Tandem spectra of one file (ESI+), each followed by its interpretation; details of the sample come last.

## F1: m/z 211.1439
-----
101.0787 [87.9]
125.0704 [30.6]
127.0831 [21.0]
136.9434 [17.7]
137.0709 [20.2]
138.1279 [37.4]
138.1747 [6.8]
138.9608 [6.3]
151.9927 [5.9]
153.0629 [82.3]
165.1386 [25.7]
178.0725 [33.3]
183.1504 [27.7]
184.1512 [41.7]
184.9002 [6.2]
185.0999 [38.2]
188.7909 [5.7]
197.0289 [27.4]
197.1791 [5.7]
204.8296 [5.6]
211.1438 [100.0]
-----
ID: Tentative composition C11H19N2O2+. Much of the strong signal is not assigned to this ion. RT 9.4 min.

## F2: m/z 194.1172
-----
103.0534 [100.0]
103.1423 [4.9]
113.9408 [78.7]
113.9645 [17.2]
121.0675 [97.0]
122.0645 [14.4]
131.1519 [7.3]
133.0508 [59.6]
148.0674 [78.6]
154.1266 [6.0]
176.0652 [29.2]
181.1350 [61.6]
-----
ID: Tentative composition C11H16NO2+. Much of the strong signal is not assigned to this ion. RT 9.4 min.

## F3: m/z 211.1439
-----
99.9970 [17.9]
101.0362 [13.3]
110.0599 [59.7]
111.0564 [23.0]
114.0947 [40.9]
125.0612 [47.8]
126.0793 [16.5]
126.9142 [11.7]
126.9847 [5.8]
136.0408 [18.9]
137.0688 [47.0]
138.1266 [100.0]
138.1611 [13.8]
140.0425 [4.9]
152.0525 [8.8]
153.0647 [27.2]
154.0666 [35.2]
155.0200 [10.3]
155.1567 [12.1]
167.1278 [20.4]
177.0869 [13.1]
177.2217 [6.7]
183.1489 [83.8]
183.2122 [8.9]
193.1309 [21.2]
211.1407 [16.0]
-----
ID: [M+H]+ of C11H18N2O2; a weak lead is Cyclo(proline-leucine), CC(C)CC1NC(=O)C2CCCN2C1=O or something close to it. RT 9.5 min.
Peaks:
183.1489 = C10H19N2O+ (loss of CO)
153.0647 = C7H9N2O2+ (loss of C4H10)
138.1266 = C9H16N+ (loss of C2H3NO2)
125.0612 = C7H9O2+ (loss of C4H10N2)
111.0564 = C5H7N2O+ (loss of C6H12O)
110.0599 = C6H8NO+ (loss of C5H11NO)
Possible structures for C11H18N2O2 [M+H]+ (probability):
Cyclo(proline-leucine), CC(C)CC1NC(=O)C2CCCN2C1=O, p=0.56
other, p=0.44

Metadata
Sample origin: Salinispora
Acquired on: 6520 Quadrupole Time-of-Flight LC/MS
Study design: Salinispora strains were analysed by LC-MS and molecular networking combined with pattern-based genome mining to link biosynthetic gene clusters to their products.
Title: Molecular networking and pattern-based genome mining improves discovery of biosynthetic gene clusters and their products from Salinispora
Repository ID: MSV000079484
